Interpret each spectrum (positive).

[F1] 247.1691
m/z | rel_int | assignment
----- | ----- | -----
124.0880 | 100.0 | C6H10N3+
247.1698 | 32.6 | precursor
148.0883 | 10.5 | C8H10N3+ (loss of C4H9N3)
165.1169 | 3.8 | 
-> Best ion formula, uncertain: C12H19N6+. Eluted at 878 s.

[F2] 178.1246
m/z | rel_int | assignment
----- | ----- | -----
178.1246 | 100.0 | precursor
119.0505 | 19.6 | C8H7O+ (loss of C3H9N)
161.1093 | 6.1 | 
91.0537 | 3.7 | C7H7+ (loss of C4H9NO)
120.0546 | 2.7 | 
151.1276 | 2.3 | 
162.1158 | 2.1 | 
136.0897 | 1.9 | 
137.0981 | 1.8 | C9H13O+ (loss of C2H3N)
160.0882 | 1.7 | 
-> Best ion formula, uncertain: C11H16NO+. Eluted at 878 s.

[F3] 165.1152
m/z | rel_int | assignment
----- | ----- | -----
165.1162 | 100.0 | precursor
148.0883 | 47.1 | C8H10N3+ (loss of NH3)
124.0889 | 29.2 | C6H10N3+ (loss of C2H3N)
83.0577 | 8.0 | 
125.0968 | 7.8 | 
108.0812 | 5.7 | C7H10N+ (loss of CH3N3)
119.9769 | 5.3 | 
84.0832 | 5.1 | C5H10N+ (loss of C3H3N3)
124.0713 | 4.9 | 
126.0803 | 4.9 | 
138.0975 | 4.7 | 
105.0460 | 4.0 | C6H5N2+ (loss of C2H8N2)
150.0869 | 3.0 | 
134.0610 | 2.3 | 
-> Best ion formula, uncertain: C8H13N4+. A better scan would help confirm this. Eluted at 878 s.

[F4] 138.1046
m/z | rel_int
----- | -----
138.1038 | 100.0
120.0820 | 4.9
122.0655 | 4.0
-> Best ion formula, uncertain: C7H12N3+. A better scan would help confirm this. Eluted at 879 s.

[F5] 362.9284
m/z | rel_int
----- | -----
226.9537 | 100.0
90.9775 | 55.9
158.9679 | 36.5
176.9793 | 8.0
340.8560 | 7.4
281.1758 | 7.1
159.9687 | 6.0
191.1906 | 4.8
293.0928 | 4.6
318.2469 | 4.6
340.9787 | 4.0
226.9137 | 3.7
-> Likely inorganic or metal-containing ion. Eluted at 880 s.

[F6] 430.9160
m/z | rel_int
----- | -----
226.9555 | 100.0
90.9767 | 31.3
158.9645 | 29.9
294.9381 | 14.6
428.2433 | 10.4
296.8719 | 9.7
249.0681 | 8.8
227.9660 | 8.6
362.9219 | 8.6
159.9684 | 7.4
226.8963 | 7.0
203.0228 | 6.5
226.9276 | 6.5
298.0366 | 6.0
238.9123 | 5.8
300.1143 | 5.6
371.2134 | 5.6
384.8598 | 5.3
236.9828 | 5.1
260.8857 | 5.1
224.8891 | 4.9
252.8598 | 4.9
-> Likely inorganic or metal-containing ion. A better scan would help confirm this. Eluted at 880 s.

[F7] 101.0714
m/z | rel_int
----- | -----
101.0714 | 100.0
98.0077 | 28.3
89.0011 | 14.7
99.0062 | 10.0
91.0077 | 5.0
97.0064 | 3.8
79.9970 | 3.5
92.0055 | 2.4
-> Ion formula C4H9N2O+; adduct and structure open. A better scan would help confirm this. Eluted at 880 s.

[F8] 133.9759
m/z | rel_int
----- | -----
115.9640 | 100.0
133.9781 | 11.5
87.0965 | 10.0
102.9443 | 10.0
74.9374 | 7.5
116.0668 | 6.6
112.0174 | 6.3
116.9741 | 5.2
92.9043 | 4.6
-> Likely inorganic or metal-containing ion. Eluted at 883 s.

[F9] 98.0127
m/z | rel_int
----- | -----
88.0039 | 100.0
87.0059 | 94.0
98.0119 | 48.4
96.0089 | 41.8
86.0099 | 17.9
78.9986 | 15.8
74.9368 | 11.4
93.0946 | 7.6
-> Best ion formula, uncertain: C2H3F2O2+. The selected precursor is its M+1 isotope peak. Eluted at 883 s.

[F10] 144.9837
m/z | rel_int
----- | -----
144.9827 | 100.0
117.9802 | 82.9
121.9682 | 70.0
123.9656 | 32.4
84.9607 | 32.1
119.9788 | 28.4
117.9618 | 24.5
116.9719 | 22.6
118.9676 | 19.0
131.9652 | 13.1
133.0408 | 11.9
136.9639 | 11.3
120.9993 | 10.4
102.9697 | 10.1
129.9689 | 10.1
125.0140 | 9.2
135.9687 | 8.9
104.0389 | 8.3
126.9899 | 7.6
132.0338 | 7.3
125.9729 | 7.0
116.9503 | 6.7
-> Likely inorganic or metal-containing ion. Eluted at 883 s.

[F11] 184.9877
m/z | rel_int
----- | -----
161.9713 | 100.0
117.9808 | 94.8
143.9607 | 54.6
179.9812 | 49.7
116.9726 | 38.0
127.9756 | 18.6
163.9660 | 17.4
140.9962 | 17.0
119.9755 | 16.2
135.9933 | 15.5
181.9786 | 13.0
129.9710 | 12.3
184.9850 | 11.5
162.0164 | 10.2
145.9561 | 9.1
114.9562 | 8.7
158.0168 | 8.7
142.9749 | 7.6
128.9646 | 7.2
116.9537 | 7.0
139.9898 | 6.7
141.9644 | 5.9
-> Likely inorganic or metal-containing ion. Eluted at 884 s.

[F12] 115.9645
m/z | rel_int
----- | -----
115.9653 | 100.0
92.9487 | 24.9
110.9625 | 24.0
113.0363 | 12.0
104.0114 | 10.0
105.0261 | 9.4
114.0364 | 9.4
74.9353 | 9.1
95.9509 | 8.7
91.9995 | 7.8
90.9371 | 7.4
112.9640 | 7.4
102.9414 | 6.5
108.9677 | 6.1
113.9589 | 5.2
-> Likely inorganic or metal-containing ion. A better scan would help confirm this. Eluted at 886 s.

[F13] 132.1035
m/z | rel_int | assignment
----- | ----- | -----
132.1029 | 100.0 | precursor
86.0969 | 94.9 | C5H12N+ (loss of CH2O2)
113.9635 | 23.7 | 
115.9671 | 8.1 | 
112.0291 | 6.5 | 
90.9050 | 5.6 | 
87.0998 | 5.0 | 
86.0769 | 3.9 | 
83.0020 | 3.7 | 
118.9684 | 3.6 | 
88.0054 | 3.2 | 
97.0296 | 3.0 | 
98.0163 | 2.8 | 
-> Likely formula C6H13NO2 ([M+H]+, ion C6H14NO2+). A better scan would help confirm this. Eluted at 887 s.
Ranked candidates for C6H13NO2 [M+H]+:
- Leucine, CC(C)CC(N)C(=O)O 8%
- Isoleucine, CCC(C)C(N)C(=O)O 3%
- other 89%

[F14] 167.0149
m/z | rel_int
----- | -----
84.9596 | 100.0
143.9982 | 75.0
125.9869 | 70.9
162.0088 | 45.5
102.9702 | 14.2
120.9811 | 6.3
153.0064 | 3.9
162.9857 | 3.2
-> Likely manganese adduct ion: MnC6H10NO+. Eluted at 887 s.

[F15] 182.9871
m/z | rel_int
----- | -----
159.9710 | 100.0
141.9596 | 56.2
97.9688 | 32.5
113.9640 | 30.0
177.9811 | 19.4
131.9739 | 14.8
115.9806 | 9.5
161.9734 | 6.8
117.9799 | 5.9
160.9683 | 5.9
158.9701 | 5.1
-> Likely inorganic or metal-containing ion. Eluted at 888 s.

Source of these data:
Organism or sample type: Mus musculus
MS platform: maXis
Antibiotics: none
Material: feces
Health: NASH, HCC, CD8KO
Extract: ethanol-water (9:1)
Genotype: Cd8a knockout
Treatment: high-fat diet
Method: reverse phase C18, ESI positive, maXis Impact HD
Time: 11 months
Strain: C57Bl/6
Study: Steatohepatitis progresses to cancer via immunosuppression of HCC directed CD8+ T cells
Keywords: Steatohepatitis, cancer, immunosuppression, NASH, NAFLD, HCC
